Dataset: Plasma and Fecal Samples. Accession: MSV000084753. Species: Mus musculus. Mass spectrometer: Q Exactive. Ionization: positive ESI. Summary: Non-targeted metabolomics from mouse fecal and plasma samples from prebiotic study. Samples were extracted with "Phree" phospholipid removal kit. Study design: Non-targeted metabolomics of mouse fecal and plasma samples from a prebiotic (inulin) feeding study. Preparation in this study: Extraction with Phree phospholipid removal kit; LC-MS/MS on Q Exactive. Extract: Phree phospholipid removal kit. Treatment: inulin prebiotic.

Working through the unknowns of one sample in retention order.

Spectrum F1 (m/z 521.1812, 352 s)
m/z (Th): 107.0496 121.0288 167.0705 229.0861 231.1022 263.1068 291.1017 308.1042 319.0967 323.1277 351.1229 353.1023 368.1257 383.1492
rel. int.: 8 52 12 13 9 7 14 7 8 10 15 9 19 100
ion: [C7H7O+] [C7H5O2+] [C9H11O3+] [C14H13O3+] [C14H15O3+] [C18H15O2+] [C19H15O3+] - [C20H15O4+] [C20H19O4+ (C9H10O5 lost)] [C21H19O5+ (C8H10O4 lost)] [C20H17O6+ (C9H12O3 lost)] [C21H20O6+•] [C22H23O6+ (C7H6O3 lost)]
Annotation?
Likely formula C29H28O9 ([M+H]+, ion C29H29O9+). Estimated probability 0.71.

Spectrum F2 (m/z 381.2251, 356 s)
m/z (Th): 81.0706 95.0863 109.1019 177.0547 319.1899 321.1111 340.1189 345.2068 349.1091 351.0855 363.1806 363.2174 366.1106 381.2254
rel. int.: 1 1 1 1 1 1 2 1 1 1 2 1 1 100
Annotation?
Ion formula probably C19H34NaO6+. A better scan would help confirm this.

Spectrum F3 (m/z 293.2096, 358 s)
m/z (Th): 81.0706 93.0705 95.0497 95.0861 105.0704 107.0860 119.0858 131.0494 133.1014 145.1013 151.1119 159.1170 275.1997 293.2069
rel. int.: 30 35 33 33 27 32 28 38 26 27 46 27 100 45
ion: [C6H9+] [C7H9+] [C6H7O+ (C12H22O2 lost)] [C7H11+ (C11H18O3 lost)] [C8H9+ (C10H20O3 lost)] [C8H11+ (C10H18O3 lost)] [C9H11+ (C9H18O3 lost)] [C9H7O+ (C9H22O2 lost)] [C10H13+ (C8H16O3 lost)] [C11H13+ (C7H16O3 lost)] [C10H15O+ (C8H14O2 lost)] [C12H15+ (C6H14O3 lost)] - -
Which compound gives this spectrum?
Ion formula C18H29O3+; adduct and structure open. Likely class: Fatty Acyls. Estimated probability 1.00.

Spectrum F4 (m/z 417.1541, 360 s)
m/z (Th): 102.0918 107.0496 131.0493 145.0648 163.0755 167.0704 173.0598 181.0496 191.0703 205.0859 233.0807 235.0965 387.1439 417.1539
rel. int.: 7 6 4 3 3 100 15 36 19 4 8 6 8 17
ion: - [C7H7O+] - - - [C9H11O3+] [C11H9O2+] [C9H9O4+] [C11H11O3+] - [C13H13O4+ (C9H12O4 lost)] [C13H15O4+ (C9H10O4 lost)] [C21H23O7+ (CH2O lost)] [C22H25O8+ (precursor)]
What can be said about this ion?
Tentatively Ciwujiatone, COc1cc(C(=O)C2COC(c3cc(OC)c(O)c(OC)c3)C2CO)cc(OC)c1O (C22H26O9, [M+H-H2O]+). Likely class: Furanoid lignans. Estimated probability 0.59.
Possible structures for C22H26O9 [M+H-H2O]+ (probability): Ciwujiatone, COc1cc(C(=O)C2COC(c3cc(OC)c(O)c(OC)c3)C2CO)cc(OC)c1O: 59%; COc1cc(C2OCC3C2COC3(O)c2cc(OC)c(O)c(OC)c2)cc(OC)c1O (in silico): 3%; none of these: 38%

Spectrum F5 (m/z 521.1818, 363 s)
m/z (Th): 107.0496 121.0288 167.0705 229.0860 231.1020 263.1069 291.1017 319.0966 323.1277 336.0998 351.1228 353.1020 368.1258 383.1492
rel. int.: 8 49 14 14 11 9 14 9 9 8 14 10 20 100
ion: [C7H7O+] [C7H5O2+] [C9H11O3+] [C14H13O3+] [C14H15O3+] [C18H15O2+] [C19H15O3+] [C20H15O4+] [C20H19O4+ (C9H10O5 lost)] - [C21H19O5+ (C8H10O4 lost)] [C20H17O6+ (C9H12O3 lost)] [C21H20O6+•] [C22H23O6+ (C7H6O3 lost)]
What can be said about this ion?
Likely formula C29H28O9 ([M+H]+, ion C29H29O9+). Estimated probability 0.71.

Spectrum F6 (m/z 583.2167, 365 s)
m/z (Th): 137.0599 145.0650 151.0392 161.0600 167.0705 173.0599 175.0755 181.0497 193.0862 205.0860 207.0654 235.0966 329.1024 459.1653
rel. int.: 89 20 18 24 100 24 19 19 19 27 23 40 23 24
ion: [C8H9O2+] [C10H9O+] [C8H7O3+] [C10H9O2+] [C9H11O3+] [C11H9O2+] [C11H11O2+] [C9H9O4+] [C11H13O3+] [C12H13O3+] [C11H11O4+] [C13H15O4+] [C18H17O6+] [C24H27O9+ (C7H8O2 lost)]
What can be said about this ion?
Likely formula C31H34O11 ([M+H]+, ion C31H35O11+). Estimated probability 0.86.

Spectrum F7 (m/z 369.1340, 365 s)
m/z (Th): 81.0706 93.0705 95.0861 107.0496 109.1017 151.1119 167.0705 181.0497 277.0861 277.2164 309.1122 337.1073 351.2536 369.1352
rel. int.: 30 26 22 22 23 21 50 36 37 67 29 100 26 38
ion: [C6H9+] [C7H9+] [C7H11+] [C7H7O+] [C8H13+] [C10H15O+] [C9H11O3+] [C9H9O4+ (C12H12O2 lost)] [C18H13O3+ (C3H8O3 lost)] - [C19H17O4+ (C2H4O2 lost)] [C20H17O5+ (CH4O lost)] - [C21H21O6+ (precursor)]
Which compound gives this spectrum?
Ion formula probably C21H21O6+. Estimated probability 0.71.

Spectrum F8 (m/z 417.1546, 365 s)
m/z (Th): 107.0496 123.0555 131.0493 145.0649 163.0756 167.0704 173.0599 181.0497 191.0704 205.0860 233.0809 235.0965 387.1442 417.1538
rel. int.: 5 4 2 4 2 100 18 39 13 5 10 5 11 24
ion: [C7H7O+] - - [C10H9O+] - [C9H11O3+] [C11H9O2+] [C9H9O4+] [C11H11O3+] [C12H13O3+] [C13H13O4+ (C9H12O4 lost)] [C13H15O4+ (C9H10O4 lost)] [C21H23O7+ (CH2O lost)] [C22H25O8+ (precursor)]
What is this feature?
Tentatively Ciwujiatone, COc1cc(C(=O)C2COC(c3cc(OC)c(O)c(OC)c3)C2CO)cc(OC)c1O (C22H26O9, [M+H-H2O]+). Likely class: Furanoid lignans. Estimated probability 0.59.
Possible structures for C22H26O9 [M+H-H2O]+ (probability): Ciwujiatone, COc1cc(C(=O)C2COC(c3cc(OC)c(O)c(OC)c3)C2CO)cc(OC)c1O: 59%; COc1cc(C2OCC3C2COC3(O)c2cc(OC)c(O)c(OC)c2)cc(OC)c1O (in silico): 3%; none of these: 38%

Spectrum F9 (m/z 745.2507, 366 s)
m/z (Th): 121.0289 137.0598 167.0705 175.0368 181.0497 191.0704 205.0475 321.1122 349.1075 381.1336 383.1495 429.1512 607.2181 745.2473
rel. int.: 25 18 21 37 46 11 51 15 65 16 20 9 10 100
ion: [C7H5O2+] [C8H9O2+] [C9H11O3+] [C8H8NaO3+] [C9H9O4+] [C11H11O3+] [C9H10NaO4+] [C20H17O4+] [C21H17O5+] - [C22H23O6+] [C21H26NaO8+] - [C38H42NaO14+ (precursor)]
What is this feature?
Likely formula C38H42O14 ([M+Na]+, ion C38H42NaO14+). This ion alone may not settle the call. Estimated probability 0.72.

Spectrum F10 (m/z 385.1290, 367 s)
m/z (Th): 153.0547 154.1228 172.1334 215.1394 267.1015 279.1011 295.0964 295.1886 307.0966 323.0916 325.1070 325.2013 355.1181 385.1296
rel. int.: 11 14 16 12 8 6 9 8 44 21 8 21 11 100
ion: [C8H9O3+] - - - [C17H15O3+ (C4H6O4 lost)] [C18H15O3+ (C3H6O4 lost)] [C18H15O4+ (C3H6O3 lost)] - [C19H15O4+ (C2H6O3 lost)] [C19H15O5+ (C2H6O2 lost)] [C19H17O5+ (C2H4O2 lost)] - [C20H19O6+ (CH2O lost)] [C21H21O7+ (precursor)]
What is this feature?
Ion formula probably C21H21O7+. Estimated probability 0.86.

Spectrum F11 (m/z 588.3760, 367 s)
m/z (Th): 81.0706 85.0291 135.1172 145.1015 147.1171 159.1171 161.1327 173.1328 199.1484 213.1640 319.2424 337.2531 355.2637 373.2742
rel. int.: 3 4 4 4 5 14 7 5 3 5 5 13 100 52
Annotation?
Likely formula C30H50O10 ([M+NH4]+, ion C30H54NO10+). Much of the strong signal is not assigned to this ion.

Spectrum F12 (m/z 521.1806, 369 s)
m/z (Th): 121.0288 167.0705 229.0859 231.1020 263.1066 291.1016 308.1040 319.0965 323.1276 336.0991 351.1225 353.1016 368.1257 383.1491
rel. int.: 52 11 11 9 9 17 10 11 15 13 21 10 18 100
ion: [C7H5O2+] [C9H11O3+] [C14H13O3+] [C14H15O3+] [C18H15O2+] [C19H15O3+] - [C20H15O4+] [C20H19O4+ (C9H10O5 lost)] [C20H16O5+•] [C21H19O5+ (C8H10O4 lost)] [C20H17O6+ (C9H12O3 lost)] [C21H20O6+•] [C22H23O6+ (C7H6O3 lost)]
What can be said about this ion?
Likely formula C29H28O9 ([M+H]+, ion C29H29O9+). Estimated probability 0.71.

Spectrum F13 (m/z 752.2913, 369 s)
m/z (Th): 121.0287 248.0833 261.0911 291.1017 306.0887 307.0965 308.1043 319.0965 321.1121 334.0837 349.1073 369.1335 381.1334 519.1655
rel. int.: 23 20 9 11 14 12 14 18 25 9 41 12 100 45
ion: [C7H5O2+] [C17H12O2+•] [C18H13O2+] [C19H15O3+] [C19H14O4+•] [C19H15O4+] [C19H16O4+•] [C20H15O4+] [C20H17O4+] - [C21H17O5+] [C21H21O6+] [C22H21O6+] [C29H27O9+]
Annotation?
Ion formula probably C39H46NO14+. This ion alone may not settle the call. Estimated probability 0.55.

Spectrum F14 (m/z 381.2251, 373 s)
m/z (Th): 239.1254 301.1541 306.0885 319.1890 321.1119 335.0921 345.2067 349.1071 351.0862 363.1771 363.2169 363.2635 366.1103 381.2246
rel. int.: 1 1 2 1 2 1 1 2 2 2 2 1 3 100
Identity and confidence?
Ion formula probably C19H34NaO6+. This ion alone may not settle the call.

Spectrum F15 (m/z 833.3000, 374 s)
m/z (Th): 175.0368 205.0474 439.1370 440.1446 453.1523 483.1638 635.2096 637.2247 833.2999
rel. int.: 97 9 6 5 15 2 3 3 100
ion: [C8H8NaO3+] [C9H10NaO4+] [C22H24NaO8+] - [C23H26NaO8+] - - - [C42H50NaO16+ (precursor)]
Which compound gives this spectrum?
Likely formula C42H50O16 ([M+Na]+, ion C42H50NaO16+). Estimated probability 0.84.
Possible structures for C42H50O16 [M+Na]+ (probability): COc1cc(C(O)C(CO)Oc2c(OC)cc(C3OCC4C(c5cc(OC)c(OC(CO)C(O)c6ccc(O)c(OC)c6)c(OC)c5)OCC34)cc2OC)ccc1O: 22%; COc1cc(C(O)C(CO)Oc2ccc(C(O)C(CO)Oc3c(OC)cc(C4OCC5C(c6cc(OC)c(O)c(OC)c6)OCC45)cc3OC)cc2OC)ccc1O: 6%; COc1cc(C(O)C(CO)Oc2c(OC)cc(C(O)C(CO)Oc3c(OC)cc(C4Oc5c(OC)cc(C=CCO)cc5C4CO)cc3OC)cc2OC)ccc1O: 5%; COc1cc(C(O)C(CO)Oc2c(OC)cc(C3OCC4C(c5cc(OC)c(OC(CO)C(O)c6cccc(O)c6OC)c(OC)c5)OCC34)cc2OC)ccc1O: 4%; none of these: 63%

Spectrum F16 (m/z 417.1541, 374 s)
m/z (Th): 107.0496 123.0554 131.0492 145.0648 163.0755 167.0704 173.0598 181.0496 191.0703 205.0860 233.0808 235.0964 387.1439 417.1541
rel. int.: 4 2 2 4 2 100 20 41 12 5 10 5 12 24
ion: - - - [C10H9O+] - [C9H11O3+] [C11H9O2+] [C9H9O4+] [C11H11O3+] [C12H13O3+] [C13H13O4+ (C9H12O4 lost)] [C13H15O4+ (C9H10O4 lost)] [C21H23O7+ (CH2O lost)] [C22H25O8+ (precursor)]
Annotation?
Tentatively Ciwujiatone, COc1cc(C(=O)C2COC(c3cc(OC)c(O)c(OC)c3)C2CO)cc(OC)c1O (C22H26O9, [M+H-H2O]+). Likely class: Furanoid lignans. Estimated probability 0.59.
Possible structures for C22H26O9 [M+H-H2O]+ (probability): Ciwujiatone, COc1cc(C(=O)C2COC(c3cc(OC)c(O)c(OC)c3)C2CO)cc(OC)c1O: 59%; COc1cc(C2OCC3C2COC3(O)c2cc(OC)c(O)c(OC)c2)cc(OC)c1O (in silico): 3%; none of these: 38%

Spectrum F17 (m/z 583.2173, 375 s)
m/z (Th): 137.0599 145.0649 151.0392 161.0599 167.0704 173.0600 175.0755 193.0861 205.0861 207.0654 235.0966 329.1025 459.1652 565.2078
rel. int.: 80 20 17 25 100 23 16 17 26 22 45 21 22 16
ion: [C8H9O2+] [C10H9O+] [C8H7O3+] [C10H9O2+] [C9H11O3+] [C11H9O2+] [C11H11O2+] [C11H13O3+] [C12H13O3+] [C11H11O4+] [C13H15O4+] [C18H17O6+] [C24H27O9+ (C7H8O2 lost)] [C31H33O10+ (H2O lost)]
Best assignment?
Likely formula C31H34O11 ([M+H]+, ion C31H35O11+). Estimated probability 0.86.

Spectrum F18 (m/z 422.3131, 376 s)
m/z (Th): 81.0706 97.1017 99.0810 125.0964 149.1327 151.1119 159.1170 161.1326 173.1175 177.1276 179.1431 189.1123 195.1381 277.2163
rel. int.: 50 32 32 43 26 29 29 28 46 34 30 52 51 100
ion: [C6H9+] [C7H13+] [C6H11O+] [C8H13O+] [C11H17+] [C10H15O+] [C12H15+] [C12H17+] [C9H17O3+] [C12H17O+] [C12H19O+] [C9H17O4+] [C12H19O2+] [C18H29O2+ (C3H15NO5 lost)]
What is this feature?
Probably MG 18:1;O3, C21H40O7, as [M+NH4]+. Estimated probability 0.83.

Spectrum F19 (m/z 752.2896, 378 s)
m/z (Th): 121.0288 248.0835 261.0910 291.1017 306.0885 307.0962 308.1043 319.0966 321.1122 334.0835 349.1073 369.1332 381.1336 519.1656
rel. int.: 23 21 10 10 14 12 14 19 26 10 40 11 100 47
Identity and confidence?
Candidate ion formulas, none certain: C32H51NO17P+, score 0.32.

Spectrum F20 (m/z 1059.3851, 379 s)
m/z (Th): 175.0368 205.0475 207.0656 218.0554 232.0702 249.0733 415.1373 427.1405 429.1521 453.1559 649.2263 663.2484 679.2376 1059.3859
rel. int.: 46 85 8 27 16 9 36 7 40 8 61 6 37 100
ion: [C8H8NaO3+] [C9H10NaO4+] [C11H11O4+] [C10H11NaO4+•] [C11H13NaO4+•] [C11H14NaO5+] [C20H24NaO8+] [C23H23O8+] [C21H26NaO8+] [C25H25O8+] [C33H38NaO12+] - - [C53H64NaO21+ (precursor)]
Which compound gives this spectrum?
Ion formula probably C53H64NaO21+. Estimated probability 0.58.
Possible structures for C53H64O21 [M+Na]+ (probability): COc1cc(C(O)C(CO)Oc2ccc(C(O)C(CO)Oc3c(OC)cc(C4OCC5C(c6cc(OC)c(OC(CO)C(O)c7cc(OC)c(O)c(OC)c7)c(OC)c6)OCC45)cc3OC)cc2OC)ccc1O (in silico): 6%; COc1cc(C(O)C(CO)Oc2c(OC)cc(C(O)C(CO)Oc3c(OC)cc(C4OCC5C(c6cc(OC)c(OC(CO)C(O)c7ccc(O)c(OC)c7)c(OC)c6)OCC45)cc3OC)cc2OC)ccc1O (in silico): 5%; none of these: 89%

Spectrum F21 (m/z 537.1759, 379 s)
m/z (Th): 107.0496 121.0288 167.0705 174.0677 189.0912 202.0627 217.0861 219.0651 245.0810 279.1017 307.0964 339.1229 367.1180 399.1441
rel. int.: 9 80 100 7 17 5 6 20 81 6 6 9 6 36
ion: [C7H7O+] [C7H5O2+] [C9H11O3+] - [C12H13O2+] - [C13H13O3+] [C12H11O4+] [C14H13O4+] [C18H15O3+] [C19H15O4+] [C20H19O5+ (C9H10O5 lost)] [C21H19O6+ (C8H10O4 lost)] [C22H23O7+ (C7H6O3 lost)]
Which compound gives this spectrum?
Likely formula C29H28O10 ([M+H]+, ion C29H29O10+). Estimated probability 0.71.

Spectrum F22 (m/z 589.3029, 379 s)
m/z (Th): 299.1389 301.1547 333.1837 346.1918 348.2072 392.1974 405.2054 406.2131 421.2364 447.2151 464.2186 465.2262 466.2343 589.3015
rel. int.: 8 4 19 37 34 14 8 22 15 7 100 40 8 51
ion: [C17H19N2O3+] [C17H21N2O3+] [C21H23N3O+•] [C22H24N3O+] [C22H26N3O+] [C23H26N3O3+ (C10H15NO3 lost)] - [C24H28N3O3+ (C9H13NO3 lost)] - - [C26H30N3O5+ (C7H11NO lost)] - [C26H32N3O5+ (C7H9NO lost)] [C33H41N4O6+ (precursor)]
Identity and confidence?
Likely formula C33H40N4O6 ([M+H]+, ion C33H41N4O6+). Likely class: Tetrapyrroles and derivatives. Estimated probability 0.85.
Possible structures for C33H40N4O6 [M+H]+ (probability): CC=C1C(=CC2=NC(=Cc3[nH]c(CC4NC(=O)C(CC)=C4C)c(C)c3CCC(=O)O)C(CCC(=O)O)=C2C)NC(=O)C1C (in silico): 10%; none of these: 90%

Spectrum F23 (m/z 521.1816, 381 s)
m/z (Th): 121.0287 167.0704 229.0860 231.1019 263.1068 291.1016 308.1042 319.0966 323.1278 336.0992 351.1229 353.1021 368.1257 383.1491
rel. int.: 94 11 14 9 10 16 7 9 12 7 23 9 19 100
ion: [C7H5O2+] [C9H11O3+] [C14H13O3+] [C14H15O3+] [C18H15O2+] [C19H15O3+] - [C20H15O4+] [C20H19O4+ (C9H10O5 lost)] - [C21H19O5+ (C8H10O4 lost)] [C20H17O6+ (C9H12O3 lost)] [C21H20O6+•] [C22H23O6+ (C7H6O3 lost)]
Best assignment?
Likely formula C29H28O9 ([M+H]+, ion C29H29O9+). Estimated probability 0.71.

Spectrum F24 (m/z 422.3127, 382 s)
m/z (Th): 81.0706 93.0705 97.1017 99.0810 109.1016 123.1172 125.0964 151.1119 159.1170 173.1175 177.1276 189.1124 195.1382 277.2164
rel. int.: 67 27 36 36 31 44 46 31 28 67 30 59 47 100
ion: [C6H9+] [C7H9+] [C7H13+] [C6H11O+] [C8H13+] [C9H15+] [C8H13O+] [C10H15O+] [C12H15+] [C9H17O3+] [C12H17O+] [C9H17O4+] [C12H19O2+] [C18H29O2+ (C3H15NO5 lost)]
Identity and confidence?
Probably MG 18:1;O3, C21H40O7, as [M+NH4]+. Estimated probability 0.83.

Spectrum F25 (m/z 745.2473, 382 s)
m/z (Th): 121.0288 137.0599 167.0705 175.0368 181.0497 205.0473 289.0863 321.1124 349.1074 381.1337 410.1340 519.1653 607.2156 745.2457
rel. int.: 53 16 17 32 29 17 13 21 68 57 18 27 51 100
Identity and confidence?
Candidate ion formulas, none certain: C33H46O17P+, score 0.29; C38H42NaO14+, score 0.09.

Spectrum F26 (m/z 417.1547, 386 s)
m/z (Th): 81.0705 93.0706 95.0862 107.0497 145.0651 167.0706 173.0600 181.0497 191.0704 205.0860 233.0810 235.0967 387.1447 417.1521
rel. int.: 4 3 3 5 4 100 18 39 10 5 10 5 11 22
ion: - - - [C7H7O+] - [C9H11O3+] [C11H9O2+] [C9H9O4+] [C11H11O3+] [C12H13O3+] [C13H13O4+ (C9H12O4 lost)] [C13H15O4+ (C9H10O4 lost)] [C21H23O7+ (CH2O lost)] [C22H25O8+ (precursor)]
Which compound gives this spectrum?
Tentatively Ciwujiatone, COc1cc(C(=O)C2COC(c3cc(OC)c(O)c(OC)c3)C2CO)cc(OC)c1O (C22H26O9, [M+H-H2O]+). Likely class: Furanoid lignans. Estimated probability 0.57.
Possible structures for C22H26O9 [M+H-H2O]+ (probability): Ciwujiatone, COc1cc(C(=O)C2COC(c3cc(OC)c(O)c(OC)c3)C2CO)cc(OC)c1O: 57%; COc1cc(C2OCC3C2COC3(O)c2cc(OC)c(O)c(OC)c2)cc(OC)c1O (in silico): 3%; none of these: 40%

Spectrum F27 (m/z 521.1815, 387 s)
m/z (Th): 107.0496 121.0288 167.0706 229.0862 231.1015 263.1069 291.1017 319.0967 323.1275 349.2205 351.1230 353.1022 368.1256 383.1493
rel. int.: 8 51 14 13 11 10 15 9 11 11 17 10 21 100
ion: [C7H7O+] [C7H5O2+] [C9H11O3+] [C14H13O3+] [C14H15O3+] [C18H15O2+] [C19H15O3+] [C20H15O4+] [C20H19O4+ (C9H10O5 lost)] - [C21H19O5+ (C8H10O4 lost)] [C20H17O6+ (C9H12O3 lost)] [C21H20O6+•] [C22H23O6+ (C7H6O3 lost)]
Identity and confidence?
Likely formula C29H28O9 ([M+H]+, ion C29H29O9+). Estimated probability 0.70.

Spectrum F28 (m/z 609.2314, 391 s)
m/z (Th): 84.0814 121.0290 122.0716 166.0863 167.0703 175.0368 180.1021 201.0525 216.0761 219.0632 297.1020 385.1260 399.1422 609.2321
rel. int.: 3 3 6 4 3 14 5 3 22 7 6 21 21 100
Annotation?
By mass alone: 122.0716 C6H8N3+, 84.0814 C5H10N+.

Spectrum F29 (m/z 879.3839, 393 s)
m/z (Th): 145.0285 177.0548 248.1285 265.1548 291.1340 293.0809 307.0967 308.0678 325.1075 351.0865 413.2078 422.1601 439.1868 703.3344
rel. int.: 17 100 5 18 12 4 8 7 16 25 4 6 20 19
ion: [C9H5O2+] [C10H9O3+] [C14H18NO3+] [C14H21N2O3+] [C15H19N2O4+] [C18H13O4+] [C19H15O4+] [C16H10N3O4+] [C19H17O5+] [C20H15O6+] [C23H29N2O5+] [C24H24NO6+] [C24H27N2O6+] [C38H47N4O9+ (C10H8O3 lost)]
What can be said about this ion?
Likely formula C48H54N4O12 ([M+H]+, ion C48H55N4O12+). Estimated probability 0.87.
